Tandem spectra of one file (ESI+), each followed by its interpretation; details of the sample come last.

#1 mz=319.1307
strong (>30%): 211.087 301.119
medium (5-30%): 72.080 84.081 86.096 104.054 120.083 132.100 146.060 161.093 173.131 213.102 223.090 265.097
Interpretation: Losses from the precursor: H2O to 301.119. Fragments with one fitting formula: 86.096 C5H12N+, 84.081 C5H10N+, 72.080 C4H10N+. Commonly read as 84.081 (lysine or pipecolate immonium), though other structures fit. Candidate ion formulas, none certain: C13H23N2O5S+ (88% of fragment height). tR 1.5 min.

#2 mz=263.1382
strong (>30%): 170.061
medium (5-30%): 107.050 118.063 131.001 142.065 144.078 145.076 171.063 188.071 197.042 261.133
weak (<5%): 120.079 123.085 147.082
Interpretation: Best ion formula, uncertain: C14H19N2O3+. Estimated probability 0.50. tR 2.0 min.
Structure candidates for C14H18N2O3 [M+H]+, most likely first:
  CC(CO)NC(Cc1c[nH]c2ccccc12)C(=O)O: 0.09
  2-(2-hydroxypropylamino)-3-(1H-indol-3-yl)propanoic acid, CC(O)CNC(Cc1c[nH]c2ccccc12)C(=O)O: 0.05
  not listed: 0.86
Assigned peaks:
  188.071: C11H10NO2+ loss of C3H9NO
  170.061: C11H8NO+ loss of C3H11NO2
  147.082: C10H11O+ loss of C4H8N2O2
  145.076: C9H9N2+ loss of C5H10O3
  142.065: C10H8N+ loss of C4H11NO3
  120.079: C8H10N+ loss of C6H9NO3
  107.050: C7H7O+ loss of C7H12N2O2

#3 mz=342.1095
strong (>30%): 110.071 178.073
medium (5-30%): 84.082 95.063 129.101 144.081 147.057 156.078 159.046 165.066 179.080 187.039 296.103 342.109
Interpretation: Losses from the precursor: CH2O2 to 296.103. Candidate ion formulas, none certain: C15H18F2N3O2S+ (97% of fragment height); C14H20N3O5S+ (93% of fragment height). The first would be C15H17F2N3O2S as [M+H]+. If C15H18F2N3O2S+: fragments: 296.103 C14H16F2N3S+, 187.039 C9H9F2S+, 179.080 C9H11N2O2+, 165.066 C8H9N2O2+, 156.078 C6H10N3O2+, 129.101 C6H13N2O+, 95.063 C2H8FN2O+, 84.082 C5H10N+. tR 2.5 min.

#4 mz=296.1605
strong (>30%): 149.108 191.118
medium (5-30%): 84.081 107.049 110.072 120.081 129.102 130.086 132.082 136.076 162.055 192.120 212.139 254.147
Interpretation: Fragments with one fitting formula: 84.081 C5H10N+. Candidate ion formulas, none certain: C14H22N3O4+ (88% of fragment height). tR 2.6 min.

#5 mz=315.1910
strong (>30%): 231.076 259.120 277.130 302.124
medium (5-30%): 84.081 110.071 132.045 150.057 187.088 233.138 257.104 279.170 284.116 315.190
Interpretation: Best ion formula, uncertain: C15H27N2O5+. A better scan would help confirm this. Some main peaks are unassigned, so the spectrum may be mixed. tR 2.7 min.

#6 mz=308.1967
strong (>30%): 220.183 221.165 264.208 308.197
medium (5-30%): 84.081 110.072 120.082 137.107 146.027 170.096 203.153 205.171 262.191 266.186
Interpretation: C16H26N3O3+; most likely C16H25N3O3 as [M+H]+. No structure assigned. A better scan would help confirm this. Estimated probability 0.71. tR 2.7 min.
Assigned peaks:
  308.197: precursor
  266.186: C14H24N3O2+ loss of C2H2O
  264.208: C15H26N3O+ loss of CO2
  262.191: C15H24N3O+ loss of CH2O2
  221.165: C13H21N2O+ loss of C3H5NO2
  205.171: C13H21N2+ loss of C3H5NO3
  203.153: C13H19N2+ loss of C3H7NO3
  137.107: C8H13N2+ loss of C8H13NO3
  120.082: C8H10N+ loss of C8H16N2O3
  110.072: C5H8N3+ loss of C11H18O3
  84.081: C5H10N+

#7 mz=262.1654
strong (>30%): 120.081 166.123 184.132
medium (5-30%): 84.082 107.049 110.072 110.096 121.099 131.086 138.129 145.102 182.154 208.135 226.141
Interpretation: C12H24NO5+; most likely C12H23NO5 as [M+H]+. No structure assigned. Estimated probability 0.87. tR 2.8 min.
Assigned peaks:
  226.141: C12H20NO3+ loss of 2 H2O
  208.135: C12H18NO2+ loss of 3 H2O
  184.132: C10H18NO2+ loss of C2H6O3
  182.154: C11H20NO+ loss of CH4O4
  166.123: C10H16NO+ loss of C2H8O4
  145.102: C11H13+ loss of CH11NO5
  138.129: C9H16N+ loss of C3H8O5
  131.086: C10H11+ loss of C2H13NO5
  120.081: C8H10N+ loss of C4H14O5
  110.096: C7H12N+ loss of C5H12O5
  107.049: C7H7O+ loss of C5H17NO4
  84.082: C5H10N+ loss of C7H14O5

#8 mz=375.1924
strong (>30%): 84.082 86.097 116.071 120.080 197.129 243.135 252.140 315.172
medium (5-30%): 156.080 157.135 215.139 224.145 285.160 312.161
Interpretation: C20H27N2O5+; most likely C20H26N2O5 as [M+H]+. No structure assigned. A better scan would help confirm this. Estimated probability 0.80. tR 3.3 min.
Assigned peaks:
  315.172: C18H23N2O3+ loss of C2H4O2
  312.161: C19H22NO3+ loss of CH5NO2
  285.160: C17H21N2O2+ loss of C3H6O3
  252.140: C17H18NO+ loss of C3H9NO4
  243.135: C11H19N2O4+ loss of C9H8O
  224.145: C16H18N+ loss of C4H9NO5
  215.139: C10H19N2O3+ loss of C10H8O2
  197.129: C10H17N2O2+ loss of C10H10O3
  157.135: C8H17N2O+
  156.080: C11H10N+
  120.080: C8H10N+
  116.071: C5H10NO2+
  86.097: C5H12N+
  84.082: C5H10N+

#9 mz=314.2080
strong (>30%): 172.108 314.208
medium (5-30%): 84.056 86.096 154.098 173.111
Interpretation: [M+H]+ of C15H27N3O4; best candidate, uncertain: CC(C)=CCCC(C(=O)O)C1CN(CC(O)CCO)C(=N)N1. Estimated probability 0.55. tR 3.3 min.
Structure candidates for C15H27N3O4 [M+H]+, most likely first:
  CC(C)=CCCC(C(=O)O)C1CN(CC(O)CCO)C(=N)N1: 0.55
  not listed: 0.45
Assigned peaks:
  314.208: precursor
  172.108: C7H14N3O2+ loss of C8H14O2
  154.098: C7H12N3O+ loss of C8H16O3
  86.096: C5H12N+
  84.056: C3H6N3+

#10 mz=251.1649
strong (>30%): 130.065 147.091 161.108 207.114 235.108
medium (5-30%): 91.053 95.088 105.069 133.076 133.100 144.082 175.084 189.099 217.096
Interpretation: No confident match or formula. tR 3.3 min.

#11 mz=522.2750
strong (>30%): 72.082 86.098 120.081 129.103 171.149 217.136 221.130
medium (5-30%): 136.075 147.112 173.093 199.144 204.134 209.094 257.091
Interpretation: Fragments with one fitting formula: 86.098 C5H12N+, 72.082 C4H10N+. Commonly read as 86.098 (leucine or isoleucine immonium), though other structures fit. tR 3.4 min.

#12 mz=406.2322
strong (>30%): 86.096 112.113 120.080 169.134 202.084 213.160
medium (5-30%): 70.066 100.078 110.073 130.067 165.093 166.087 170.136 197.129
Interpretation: C21H32N3O5+; most likely C21H31N3O5 as [M+H]+. No structure assigned. A better scan would help confirm this. Estimated probability 0.87. tR 3.7 min.
Assigned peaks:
  213.160: C11H21N2O2+ loss of C10H11NO3
  197.129: C10H17N2O2+
  169.134: C9H17N2O+
  166.087: C9H12NO2+
  165.093: C10H13O2+
  130.067: C9H8N+
  120.080: C8H10N+
  112.113: C7H14N+
  86.096: C5H12N+
  70.066: C4H8N+

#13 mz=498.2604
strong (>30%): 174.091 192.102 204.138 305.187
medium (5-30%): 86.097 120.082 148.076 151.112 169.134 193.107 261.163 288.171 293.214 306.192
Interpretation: Fragments with one fitting formula: 86.097 C5H12N+. Commonly read as 86.097 (leucine or isoleucine immonium), though other structures fit. tR 4.6 min.

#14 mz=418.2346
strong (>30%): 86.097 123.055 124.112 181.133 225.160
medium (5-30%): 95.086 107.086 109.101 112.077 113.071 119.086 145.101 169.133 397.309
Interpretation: Fragments with one fitting formula: 107.086 C8H11+, 95.086 C7H11+, 86.097 C5H12N+. Commonly read as 86.097 (leucine or isoleucine immonium), though other structures fit. Candidate ion formulas, none certain: C22H32N3O5+ (93% of fragment height). tR 4.7 min.

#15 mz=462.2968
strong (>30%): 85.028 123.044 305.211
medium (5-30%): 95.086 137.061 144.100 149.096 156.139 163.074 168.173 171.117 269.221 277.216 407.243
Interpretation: Fragments with one fitting formula: 168.173 C11H22N+. Candidate ion formulas, none certain: C25H40N3O5+ (92% of fragment height). tR 5.2 min.

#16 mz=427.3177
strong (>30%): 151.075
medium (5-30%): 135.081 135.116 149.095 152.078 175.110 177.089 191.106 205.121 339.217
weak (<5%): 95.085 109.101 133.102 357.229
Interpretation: Best ion formula, uncertain: C28H43O3+. Likely class: Prenol lipids. Estimated probability 0.82. tR 7.2 min.
Structure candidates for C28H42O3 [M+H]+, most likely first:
  13'-Hydroxy-gamma-tocotrienol, CC(=CCCC(C)=CCCC(C)=CCCC1(C)CCc2cc(O)c(C)c(C)c2O1)CO: 0.30
  not listed: 0.70
Assigned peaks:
  205.121: C13H17O2+
  191.106: C12H15O2+
  177.089: C11H13O2+
  175.110: C12H15O+
  151.075: C9H11O2+
  149.095: C10H13O+
  135.116: C10H15+
  135.081: C9H11O+
  133.102: C10H13+
  109.101: C8H13+
  95.085: C7H11+

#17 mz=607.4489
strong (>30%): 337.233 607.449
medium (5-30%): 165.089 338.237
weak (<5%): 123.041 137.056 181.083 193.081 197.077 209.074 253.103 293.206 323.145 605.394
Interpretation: Best ion formula, uncertain: C34H64NaO7+. A better scan would help confirm this. Estimated probability 0.72. tR 7.4 min.
Assigned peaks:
  607.449: precursor
  337.233: C18H34NaO4+
  293.206: C16H30NaO3+
  197.077: C8H14NaO4+
  165.089: C8H14NaO2+
  123.041: C5H8NaO2+

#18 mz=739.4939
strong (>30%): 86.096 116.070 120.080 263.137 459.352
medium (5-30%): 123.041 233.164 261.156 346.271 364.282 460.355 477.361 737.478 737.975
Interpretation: C42H67N4O7+; most likely C42H66N4O7 as [M+H]+. No structure assigned. A better scan would help confirm this. Estimated probability 0.77. tR 7.8 min.
Assigned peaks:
  261.156: C10H21N4O4+
  233.164: C14H21N2O+
  123.041: C2H7N2O4+
  120.080: C8H10N+
  116.070: C5H10NO2+
  86.096: C5H12N+

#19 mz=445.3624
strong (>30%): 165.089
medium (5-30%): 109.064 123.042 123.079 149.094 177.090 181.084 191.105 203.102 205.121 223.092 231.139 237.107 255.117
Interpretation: Composition C29H49O3+; not identified further. A better scan would help confirm this. Estimated probability 0.95. tR 8.2 min.
Assigned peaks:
  231.139: C15H19O2+
  205.121: C13H17O2+
  191.105: C12H15O2+
  177.090: C11H13O2+
  165.089: C10H13O2+
  123.079: C8H11O+
  109.064: C7H9O+

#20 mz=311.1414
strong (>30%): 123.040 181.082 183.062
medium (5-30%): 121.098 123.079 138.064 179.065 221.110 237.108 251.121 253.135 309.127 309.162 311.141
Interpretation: Losses from the precursor: C2H4O2 to 251.121. tR 10.1 min.

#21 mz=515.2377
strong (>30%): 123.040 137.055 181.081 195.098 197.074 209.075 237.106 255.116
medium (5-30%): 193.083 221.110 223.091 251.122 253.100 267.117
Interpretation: No confident match or formula. tR 10.9 min.

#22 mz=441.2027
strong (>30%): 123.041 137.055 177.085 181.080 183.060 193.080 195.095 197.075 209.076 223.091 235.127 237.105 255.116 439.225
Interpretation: No confident match or formula. tR 11.4 min.

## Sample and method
Organism: Mus musculus
MS platform: maXis
Preparation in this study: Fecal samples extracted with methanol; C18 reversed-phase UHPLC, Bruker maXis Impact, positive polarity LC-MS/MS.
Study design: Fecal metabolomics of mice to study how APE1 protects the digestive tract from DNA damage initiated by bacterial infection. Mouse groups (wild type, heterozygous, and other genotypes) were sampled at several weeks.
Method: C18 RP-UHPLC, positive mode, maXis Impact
Extract: methanol
Material: feces
Project: SEED Mouse Fecal
MassIVE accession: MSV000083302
